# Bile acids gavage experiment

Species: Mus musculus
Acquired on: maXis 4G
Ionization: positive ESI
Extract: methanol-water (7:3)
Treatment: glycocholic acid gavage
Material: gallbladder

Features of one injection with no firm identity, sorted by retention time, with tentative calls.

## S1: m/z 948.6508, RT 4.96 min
412.283 17 C26H38NO3+
413.285 5
430.293 31 C26H40NO4+
431.297 9
448.304 27 C26H42NO5+
449.308 7
466.314 100 C26H44NO6+
467.318 28
468.321 4
483.341 6 C26H47N2O6+
488.297 4
931.625 7 C52H87N2O12+ loss of NH3
932.629 4
Annotation: Tentatively glycocholic acid, CC(CCC(=O)NCC(=O)O)C1CCC2C3C(O)CC4CC(O)CCC4(C)C3CC(O)C12C (C26H43NO6, [2M+NH4]+). Another ion of the same compound would help confirm this.

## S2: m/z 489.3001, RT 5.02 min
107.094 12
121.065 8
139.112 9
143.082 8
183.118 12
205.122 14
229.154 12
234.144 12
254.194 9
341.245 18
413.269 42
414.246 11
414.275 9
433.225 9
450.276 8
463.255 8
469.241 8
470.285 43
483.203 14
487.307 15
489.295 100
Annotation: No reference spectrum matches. No confident formula. Fragments with one fitting formula: 139.112 C9H15O+, 121.065 C8H9O+.

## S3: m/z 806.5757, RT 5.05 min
341.245 90 C23H33O2+
342.249 20
359.256 100 C23H35O3+
360.259 27
377.267 21 C23H37O4+
378.272 7
412.303 42 C23H42NO5+
413.307 10
789.554 5
Annotation: Tentatively Norcholic acid, CC(CC(=O)O)C1CCC2C3C(O)CC4CC(O)CCC4(C)C3CC(O)C12C or a related isomer (C23H38O5, [2M+NH4]+). Another ion of the same compound would help confirm this.

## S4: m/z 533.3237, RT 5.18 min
107.086 5 C8H11+
121.100 7
126.022 24 C2H8NO3S+
147.113 6 C6H15N2O2+
159.117 15
173.134 11
179.103 6
184.070 12
187.145 7
189.035 5
189.127 7 C13H17O+
198.148 6 C11H20NO2+
199.146 9
208.063 22 C7H14NO4S+
209.131 9
213.161 11
223.149 8
227.143 34 C16H19O+
229.150 8
229.196 10
241.196 7
253.194 11 C19H25+
254.174 6 C14H24NO3+
297.222 7
319.240 18
320.254 11
337.249 51
338.250 22
339.268 7 C24H35O+
366.278 7 C25H36NO+
369.170 6
462.265 100 C26H40NO4S+ loss of H9NO3
463.246 52 C21H39N2O7S+ loss of C5H10
464.258 14 C26H40O5S+•
465.257 10
480.269 10
Annotation: [M+NH4]+ of C26H45NO7S; probably Taurocholic acid, CC(CCC(=O)NCCS(=O)(=O)O)C1CCC2C3C(O)CC4CC(O)CCC4(C)C3CC(O)C12C or a near isomer. Class: Steroids and steroid derivatives.
Candidates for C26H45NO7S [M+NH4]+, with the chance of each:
Taurocholic acid, CC(CCC(=O)NCCS(=O)(=O)O)C1CCC2C3C(O)CC4CC(O)CCC4(C)C3CC(O)C12C (48%)
CC(CCC(=O)NCCS(=O)(=O)O)C1CCC2C3(O)CCC4CC(O)CCC4(C)C3CC(O)C12C (9%)
CC(CCC(=O)NCCS(=O)(=O)O)C1CCC2C3CC(O)C4CC(O)CCC4(C)C3CC(O)C12C (4%)
CC1CC(O)CC2CC(O)C3C(CC(O)C4(C)C(C(C)CCC(=O)NCCS(=O)(=O)O)CCC34)C12 (3%)
not listed (36%)

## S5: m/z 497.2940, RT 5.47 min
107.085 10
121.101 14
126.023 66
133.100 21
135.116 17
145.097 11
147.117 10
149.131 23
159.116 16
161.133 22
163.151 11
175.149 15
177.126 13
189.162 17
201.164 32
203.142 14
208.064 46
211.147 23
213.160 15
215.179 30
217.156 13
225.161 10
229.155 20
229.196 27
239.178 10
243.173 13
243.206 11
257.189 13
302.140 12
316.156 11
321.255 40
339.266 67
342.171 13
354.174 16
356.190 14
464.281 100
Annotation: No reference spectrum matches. No confident formula. Fragments with one fitting formula: 159.116 C12H15+, 147.117 C11H15+, 135.116 C10H15+, 133.100 C10H13+, 121.101 C9H13+, 107.085 C8H11+.

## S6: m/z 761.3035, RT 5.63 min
93.078 6
129.097 5
157.066 7
184.077 10
185.079 6
190.015 7
235.104 6 C7H15N4O5+
297.117 13 C11H21O9+
299.138 100 C17H19N2O3+
300.138 20
301.144 12
313.139 6 C14H21N2O6+
464.278 9 C29H38NO4+
475.172 33
476.170 8 C27H26NO7+
479.237 5
583.259 25
584.248 15 C31H38NO10+
585.270 6 C33H37N4O6+
715.187 6
Annotation: Tentatively Bilirubin glucuronide, C=CC1=C(C)C(=Cc2[nH]c(Cc3[nH]c(C=C4NC(=O)C(C)=C4C=C)c(C)c3CCC(=O)O)c(CCC(=O)OC3OC(C(=O)O)C(O)C(O)C3O)c2C)NC1=O or a related isomer (C39H44N4O12, [M+H]+). Class: Tetrapyrroles and derivatives.
Candidates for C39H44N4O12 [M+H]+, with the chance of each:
Bilirubin glucuronide, C=CC1=C(C)C(=Cc2[nH]c(Cc3[nH]c(C=C4NC(=O)C(C)=C4C=C)c(C)c3CCC(=O)O)c(CCC(=O)OC3OC(C(=O)O)C(O)C(O)C3O)c2C)NC1=O (23%)
mono(glucosyluronic acid)bilirubin, C=CC1=C(C)C(=Cc2[nH]c(Cc3[nH]c(C=C4NC(=O)C(C)=C4C=C)c(C)c3CCC(=O)OC3OC(C(=O)O)C(O)C(O)C3O)c(CCC(=O)O)c2C)NC1=O (21%)
C=CC1=C(C)C(=Cc2[nH]c(Cc3[nH]c(C=C4NC(=O)C(C)=C4C=C)c(C)c3CCC(=O)O)c(CCC(=O)OC3C(O)C(O)OC(C(=O)O)C3O)c2C)NC1=O (3%)
C=CC1=C(C)C(=Cc2[nH]c(Cc3[nH]c(C=C4NC(=O)C(C)=C4C=C)c(C)c3CCC(=O)O)c(CCC(=O)OC3C(O)OC(C(=O)O)C(O)C3O)c2C)NC1=O (3%)
not listed (50%)

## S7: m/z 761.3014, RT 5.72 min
299.138 100 C17H19N2O3+
300.141 19
475.170 39 C23H27N2O9+
476.171 9
Annotation: Tentatively Bilirubin glucuronide, C=CC1=C(C)C(=Cc2[nH]c(Cc3[nH]c(C=C4NC(=O)C(C)=C4C=C)c(C)c3CCC(=O)O)c(CCC(=O)OC3OC(C(=O)O)C(O)C(O)C3O)c2C)NC1=O or a related isomer (C39H44N4O12, [M+H]+). Class: Tetrapyrroles and derivatives.
Candidates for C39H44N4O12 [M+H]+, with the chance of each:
Bilirubin glucuronide, C=CC1=C(C)C(=Cc2[nH]c(Cc3[nH]c(C=C4NC(=O)C(C)=C4C=C)c(C)c3CCC(=O)O)c(CCC(=O)OC3OC(C(=O)O)C(O)C(O)C3O)c2C)NC1=O (23%)
mono(glucosyluronic acid)bilirubin, C=CC1=C(C)C(=Cc2[nH]c(Cc3[nH]c(C=C4NC(=O)C(C)=C4C=C)c(C)c3CCC(=O)OC3OC(C(=O)O)C(O)C(O)C3O)c(CCC(=O)O)c2C)NC1=O (21%)
C=CC1=C(C)C(=Cc2[nH]c(Cc3[nH]c(C=C4NC(=O)C(C)=C4C=C)c(C)c3CCC(=O)O)c(CCC(=O)OC3C(O)C(O)OC(C(=O)O)C3O)c2C)NC1=O (3%)
C=CC1=C(C)C(=Cc2[nH]c(Cc3[nH]c(C=C4NC(=O)C(C)=C4C=C)c(C)c3CCC(=O)O)c(CCC(=O)OC3C(O)OC(C(=O)O)C(O)C3O)c2C)NC1=O (3%)
not listed (50%)

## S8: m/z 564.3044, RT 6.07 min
86.096 5 C5H12N+
93.071 5
104.106 4 C5H14NO+
117.072 4
119.085 4 C9H11+
129.062 8
133.101 7 C10H13+
146.981 100 C2H5NaO4P+
148.004 17
164.990 4
184.076 10
359.260 8
381.241 16 C25H33O3+
382.243 5
505.229 15 C25H39NaO7P+ loss of C3H9N
526.304 13
527.298 5
564.306 6 C28H48NNaO7P+ precursor
Annotation: Likely the lipid LPC 20:5 (C28H48NO7P, [M+Na]+).

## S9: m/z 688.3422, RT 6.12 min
93.068 6
105.067 4
111.048 4
119.085 7 C9H11+
131.082 4
153.068 4 C12H9+
175.148 5 C13H19+
184.069 4
188.092 15 C8H14NO4+
199.148 9 C15H19+
206.017 13
211.078 5
220.037 13 C7H11NO5P+
235.144 4
251.057 4
269.112 4
290.039 21
304.077 6
326.020 5 C16H9NO5P+
326.060 33
384.257 4
385.272 100
386.271 24
387.284 5
481.223 8
513.312 5 C31H46O4P+
529.167 4
653.725 4
Annotation: Likely formula C33H54NO12P ([M+H]+, ion C33H55NO12P+). This scan alone may not settle the call.
Candidates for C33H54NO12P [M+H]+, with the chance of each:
CCC=CCC=CCC=CCC=CCC=CCC=CCCC(=O)OC(CO)COP(=O)(O)OCCNCC1(O)OCC(O)C(O)C1O (27%)
CCC=CCC=CCC=CCC=CCC=CCC=CCCC(=O)OCC(O)COP(=O)(O)OCCNCC1(O)OCC(O)C(O)C1O (24%)
not listed (49%)

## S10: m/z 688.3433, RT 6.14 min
81.069 5 C6H9+
93.070 4 C7H9+
105.072 5
109.105 6
119.087 4
131.086 8 C10H11+
152.070 6 C8H10NO2+
170.077 4
188.090 13
220.037 20 C7H11NO5P+
250.048 7 C8H13NO6P+
268.053 12
286.064 7
290.035 11
291.047 4 C7H16O10P+
304.074 7
308.054 6
326.057 11 C17H13NO4P+
327.064 10 C21H11O4+
385.269 100 C18H42O6P+
386.276 34
387.278 6
604.297 4
Annotation: Best ion formula, uncertain: C33H55NO12P+.
Candidates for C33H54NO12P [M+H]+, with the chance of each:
CCC=CCC=CCC=CCC=CCC=CCC=CCCC(=O)OC(CO)COP(=O)(O)OCCNCC1(O)OCC(O)C(O)C1O (33%)
CCC=CCC=CCC=CCC=CCC=CCC=CCCC(=O)OCC(O)COP(=O)(O)OCCNCC1(O)OCC(O)C(O)C1O (14%)
not listed (53%)

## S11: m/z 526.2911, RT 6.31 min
91.055 10
93.069 7 C7H9+
95.086 7 C7H11+
105.071 16
107.087 6
109.102 6
117.070 13 C9H9+
119.086 15 C9H11+
120.967 5 C2H2O4P+
121.102 13
129.072 6
131.086 18 C10H11+
133.101 11 C10H13+
135.079 4 C9H11O+
143.084 6 C11H11+
145.102 13 C11H13+
147.117 10
157.102 4
159.116 8 C12H15+
161.135 4
171.117 5 C13H15+
173.132 5 C13H17+
175.147 5 C13H19+
184.073 36
185.075 25
186.077 31
187.082 9
383.256 5
385.272 100 C25H37O3+
386.275 30
387.281 5
Annotation: The ion is C27H45NO7P+. Class: Glycerophospholipids. This scan alone may not settle the call.

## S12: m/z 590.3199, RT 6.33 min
91.055 6
146.982 100
385.272 30
386.275 7
407.256 25
408.263 6 C21H40NNaO3P+
531.246 46 C27H41NaO7P+ loss of C3H9N
532.252 16 C27H42NaO7P+•
590.322 8 C30H50NNaO7P+ precursor
Annotation: The ion is C30H50NNaO7P+. Class: Glycerophospholipids.

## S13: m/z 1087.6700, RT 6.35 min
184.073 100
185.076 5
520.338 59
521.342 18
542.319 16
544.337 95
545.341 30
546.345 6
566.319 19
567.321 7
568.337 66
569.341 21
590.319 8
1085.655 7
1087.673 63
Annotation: The ion is C56H101N2O14P2+. This scan alone may not settle the call. Much of the strong signal is not assigned to this ion.

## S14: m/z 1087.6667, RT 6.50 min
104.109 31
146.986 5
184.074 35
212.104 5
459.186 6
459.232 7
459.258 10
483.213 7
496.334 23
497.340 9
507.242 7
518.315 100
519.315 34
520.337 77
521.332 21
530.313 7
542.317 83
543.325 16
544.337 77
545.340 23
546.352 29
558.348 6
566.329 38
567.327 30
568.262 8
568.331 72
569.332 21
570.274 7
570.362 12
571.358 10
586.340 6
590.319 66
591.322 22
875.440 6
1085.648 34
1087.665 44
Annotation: The ion is C56H101N2O14P2+. This scan alone may not settle the call. Much of the strong signal is not assigned to this ion.

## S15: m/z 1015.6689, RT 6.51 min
104.107 10 C5H14NO+
105.113 9
184.074 76
198.086 5
385.261 6
459.245 26
460.254 6
476.269 5
496.337 65
497.342 19
498.347 9
502.323 5
518.324 100
519.322 30
520.339 47
521.348 18
542.317 13
566.318 12
567.327 5
568.330 25
1013.671 19
1015.672 22 C50H101N2O14P2+ precursor
Annotation: Tentatively the lipid LPC 17:1 (C25H50NO7P, [2M+H]+). Another ion of the same compound would help confirm this.

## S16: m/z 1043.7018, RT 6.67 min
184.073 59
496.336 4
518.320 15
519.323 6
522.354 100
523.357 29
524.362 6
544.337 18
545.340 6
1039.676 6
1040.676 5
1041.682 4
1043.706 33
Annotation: The ion is C52H105N2O14P2+. Much of the strong signal is not assigned to this ion.
